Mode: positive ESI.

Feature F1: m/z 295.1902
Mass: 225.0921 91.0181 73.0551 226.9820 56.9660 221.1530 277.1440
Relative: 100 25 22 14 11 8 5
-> Likely siloxane background ion. This scan alone may not settle the call. Estimated probability 0.93. tR 650 s.

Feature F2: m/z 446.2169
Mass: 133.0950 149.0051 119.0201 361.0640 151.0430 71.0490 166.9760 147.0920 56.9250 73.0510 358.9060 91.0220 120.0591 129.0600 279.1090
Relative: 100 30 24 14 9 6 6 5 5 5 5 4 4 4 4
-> Best ion formula, uncertain: C24H32NO7+. This scan alone may not settle the call. tR 649 s.

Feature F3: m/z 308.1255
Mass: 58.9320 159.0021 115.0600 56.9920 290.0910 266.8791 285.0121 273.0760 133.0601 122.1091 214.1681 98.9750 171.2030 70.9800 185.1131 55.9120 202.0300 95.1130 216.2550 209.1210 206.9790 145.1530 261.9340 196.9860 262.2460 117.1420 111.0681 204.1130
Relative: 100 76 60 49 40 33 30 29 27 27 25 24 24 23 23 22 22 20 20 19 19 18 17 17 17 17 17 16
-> Best ion formula, uncertain: C17H19NNaO3+. This ion alone may not settle the call. tR 648 s.

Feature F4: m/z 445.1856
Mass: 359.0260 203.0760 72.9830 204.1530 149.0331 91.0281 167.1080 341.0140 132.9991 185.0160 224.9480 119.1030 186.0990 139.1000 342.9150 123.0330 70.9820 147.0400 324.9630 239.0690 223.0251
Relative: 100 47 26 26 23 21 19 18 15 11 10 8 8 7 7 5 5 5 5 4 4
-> Likely siloxane background ion. This scan alone may not settle the call. Estimated probability 0.93. tR 650 s.

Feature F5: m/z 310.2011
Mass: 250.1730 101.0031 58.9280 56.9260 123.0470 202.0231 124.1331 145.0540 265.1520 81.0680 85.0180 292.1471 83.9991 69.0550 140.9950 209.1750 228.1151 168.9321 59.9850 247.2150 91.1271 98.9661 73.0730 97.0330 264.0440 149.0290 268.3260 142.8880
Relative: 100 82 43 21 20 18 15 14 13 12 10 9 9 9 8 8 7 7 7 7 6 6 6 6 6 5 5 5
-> Best ion formula, uncertain: C17H28NO4+. Some main peaks are unassigned, so the spectrum may be mixed. tR 650 s.

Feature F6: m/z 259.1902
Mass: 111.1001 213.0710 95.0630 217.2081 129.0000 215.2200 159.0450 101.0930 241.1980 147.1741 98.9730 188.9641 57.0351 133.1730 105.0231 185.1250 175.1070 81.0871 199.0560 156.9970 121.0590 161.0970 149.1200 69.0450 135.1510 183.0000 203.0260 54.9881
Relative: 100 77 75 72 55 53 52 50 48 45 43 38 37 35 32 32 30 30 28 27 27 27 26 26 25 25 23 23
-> No formula scored well. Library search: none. tR 648 s.

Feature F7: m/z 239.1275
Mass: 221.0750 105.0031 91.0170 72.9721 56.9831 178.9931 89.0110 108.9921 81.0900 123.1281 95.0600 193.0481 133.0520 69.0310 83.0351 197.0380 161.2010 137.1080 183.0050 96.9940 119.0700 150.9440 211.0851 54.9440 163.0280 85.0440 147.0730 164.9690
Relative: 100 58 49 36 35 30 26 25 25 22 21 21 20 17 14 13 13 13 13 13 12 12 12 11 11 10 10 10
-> No formula scored well. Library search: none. tR 648 s.

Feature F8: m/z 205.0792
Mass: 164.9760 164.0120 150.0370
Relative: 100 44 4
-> Best ion formula, uncertain: C11H13N2S+. This scan alone may not settle the call. Some main peaks are unassigned, so the spectrum may be mixed. tR 649 s.

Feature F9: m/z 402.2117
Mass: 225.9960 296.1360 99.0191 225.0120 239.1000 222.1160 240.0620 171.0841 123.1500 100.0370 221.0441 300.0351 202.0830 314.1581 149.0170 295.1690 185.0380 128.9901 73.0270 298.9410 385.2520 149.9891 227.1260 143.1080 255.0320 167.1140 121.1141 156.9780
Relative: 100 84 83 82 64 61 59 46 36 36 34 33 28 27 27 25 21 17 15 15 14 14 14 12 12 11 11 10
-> Likely siloxane background ion. This scan alone may not settle the call. Estimated probability 0.93. tR 649 s.

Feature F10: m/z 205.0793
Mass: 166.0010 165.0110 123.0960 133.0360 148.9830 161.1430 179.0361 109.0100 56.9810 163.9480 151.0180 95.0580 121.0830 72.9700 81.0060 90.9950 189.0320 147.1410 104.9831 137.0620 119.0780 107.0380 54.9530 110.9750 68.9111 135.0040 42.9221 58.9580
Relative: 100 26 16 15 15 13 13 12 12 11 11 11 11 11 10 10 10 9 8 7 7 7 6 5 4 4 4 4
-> Best ion formula, uncertain: C11H13N2S+. This scan alone may not settle the call. Some main peaks are unassigned, so the spectrum may be mixed. tR 650 s.

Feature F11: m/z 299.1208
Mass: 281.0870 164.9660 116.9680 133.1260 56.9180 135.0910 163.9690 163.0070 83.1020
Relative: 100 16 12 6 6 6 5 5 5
annotation: [C17H15NOS+•] - - - - [C8H11N2+ loss of C9H8OS] - - -
-> Ion C17H19N2OS+, likely [M+H]+ of C17H18N2OS; structure open. This scan alone may not settle the call. Estimated probability 0.92. tR 649 s.
Possible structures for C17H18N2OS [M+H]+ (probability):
Cc1ccc2nc(SCC(C)(O)c3ccccc3)[nH]c2c1: 21%
none of these: 79%

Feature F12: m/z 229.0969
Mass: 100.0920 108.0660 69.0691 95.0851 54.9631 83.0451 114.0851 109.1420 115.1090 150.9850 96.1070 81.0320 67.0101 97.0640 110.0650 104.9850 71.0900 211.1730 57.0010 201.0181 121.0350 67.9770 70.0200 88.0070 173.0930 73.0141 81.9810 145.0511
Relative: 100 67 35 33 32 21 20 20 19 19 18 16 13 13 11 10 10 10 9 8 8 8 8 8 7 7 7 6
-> No formula scored well. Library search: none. tR 650 s.

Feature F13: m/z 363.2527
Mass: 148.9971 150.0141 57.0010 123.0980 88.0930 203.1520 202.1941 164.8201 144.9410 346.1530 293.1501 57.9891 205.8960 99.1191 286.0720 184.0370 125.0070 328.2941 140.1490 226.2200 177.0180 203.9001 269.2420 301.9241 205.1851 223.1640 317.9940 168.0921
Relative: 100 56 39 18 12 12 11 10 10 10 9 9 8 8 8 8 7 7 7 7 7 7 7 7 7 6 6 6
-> Best ion formula, uncertain: C22H35O4+. Some main peaks are unassigned, so the spectrum may be mixed. tR 650 s.

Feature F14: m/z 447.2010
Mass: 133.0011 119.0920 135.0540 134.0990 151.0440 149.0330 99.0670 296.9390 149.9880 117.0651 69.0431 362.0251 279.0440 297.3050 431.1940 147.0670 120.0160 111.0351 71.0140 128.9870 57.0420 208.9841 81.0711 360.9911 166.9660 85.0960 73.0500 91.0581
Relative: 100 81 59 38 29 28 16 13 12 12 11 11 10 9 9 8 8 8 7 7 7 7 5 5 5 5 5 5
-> Composition C24H31O8+; not identified further. This scan alone may not settle the call. Some main peaks are unassigned, so the spectrum may be mixed. tR 649 s.

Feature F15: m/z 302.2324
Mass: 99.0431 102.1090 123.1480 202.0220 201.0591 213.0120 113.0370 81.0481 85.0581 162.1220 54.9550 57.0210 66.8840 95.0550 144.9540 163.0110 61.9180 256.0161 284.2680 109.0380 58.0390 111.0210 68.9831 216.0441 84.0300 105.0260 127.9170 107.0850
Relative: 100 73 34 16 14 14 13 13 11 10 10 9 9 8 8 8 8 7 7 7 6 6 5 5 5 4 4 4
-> Best ion formula, uncertain: C16H32NO4+. Some main peaks are unassigned, so the spectrum may be mixed. tR 649 s.

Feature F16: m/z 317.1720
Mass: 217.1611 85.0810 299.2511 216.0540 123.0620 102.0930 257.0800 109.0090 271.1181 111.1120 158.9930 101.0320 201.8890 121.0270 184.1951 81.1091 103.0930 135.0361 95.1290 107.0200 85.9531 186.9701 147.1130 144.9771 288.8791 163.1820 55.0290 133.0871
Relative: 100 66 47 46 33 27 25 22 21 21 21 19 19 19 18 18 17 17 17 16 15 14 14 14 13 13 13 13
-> No formula scored well. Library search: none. tR 649 s.

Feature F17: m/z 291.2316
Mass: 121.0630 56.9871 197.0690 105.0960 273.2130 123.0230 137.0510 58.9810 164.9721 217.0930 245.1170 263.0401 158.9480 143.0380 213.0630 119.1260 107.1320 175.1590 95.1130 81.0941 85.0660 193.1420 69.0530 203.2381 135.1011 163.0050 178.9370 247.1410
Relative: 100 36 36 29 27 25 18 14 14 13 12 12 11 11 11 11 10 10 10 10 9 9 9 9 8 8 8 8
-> No formula scored well. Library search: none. tR 649 s.

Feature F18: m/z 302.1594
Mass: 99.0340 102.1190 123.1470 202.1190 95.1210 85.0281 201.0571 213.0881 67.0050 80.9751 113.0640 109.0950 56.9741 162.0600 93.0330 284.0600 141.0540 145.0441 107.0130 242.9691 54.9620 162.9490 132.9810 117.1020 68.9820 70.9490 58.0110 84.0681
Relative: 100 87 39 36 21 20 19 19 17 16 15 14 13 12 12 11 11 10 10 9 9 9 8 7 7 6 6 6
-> Best ion formula, uncertain: C14H24NO6+. This scan alone may not settle the call. Some main peaks are unassigned, so the spectrum may be mixed. tR 649 s.

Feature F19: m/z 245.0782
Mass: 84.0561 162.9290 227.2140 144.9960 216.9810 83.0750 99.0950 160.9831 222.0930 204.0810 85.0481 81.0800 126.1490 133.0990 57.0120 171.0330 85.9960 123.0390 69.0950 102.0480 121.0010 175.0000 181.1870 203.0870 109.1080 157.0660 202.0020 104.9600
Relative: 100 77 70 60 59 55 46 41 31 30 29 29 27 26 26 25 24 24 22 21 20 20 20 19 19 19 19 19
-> Best ion formula, uncertain: C12H14NaO4+. Some main peaks are unassigned, so the spectrum may be mixed. tR 650 s.

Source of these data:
Organism: Homo sapiens
Acquired on: Orbitrap Eclipse
Preparation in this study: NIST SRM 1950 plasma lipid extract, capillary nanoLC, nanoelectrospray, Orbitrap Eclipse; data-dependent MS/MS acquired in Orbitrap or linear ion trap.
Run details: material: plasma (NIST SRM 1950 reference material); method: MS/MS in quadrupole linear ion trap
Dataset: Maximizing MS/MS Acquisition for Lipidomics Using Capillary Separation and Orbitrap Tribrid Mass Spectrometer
